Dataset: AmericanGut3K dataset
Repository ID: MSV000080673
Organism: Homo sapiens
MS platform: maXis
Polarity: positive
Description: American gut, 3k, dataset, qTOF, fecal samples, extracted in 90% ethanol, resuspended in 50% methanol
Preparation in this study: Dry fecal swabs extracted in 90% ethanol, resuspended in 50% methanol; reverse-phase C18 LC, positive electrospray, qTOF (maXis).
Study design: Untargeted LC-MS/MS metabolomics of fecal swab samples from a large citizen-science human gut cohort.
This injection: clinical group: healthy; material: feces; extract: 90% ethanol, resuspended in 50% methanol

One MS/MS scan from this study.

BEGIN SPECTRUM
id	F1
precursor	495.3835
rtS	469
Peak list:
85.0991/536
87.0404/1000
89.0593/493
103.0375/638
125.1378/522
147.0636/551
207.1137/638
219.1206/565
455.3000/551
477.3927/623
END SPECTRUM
Small ions: 89.0593 C4H9O2+. Possible markers: 89.0593 (polyethylene glycol unit).
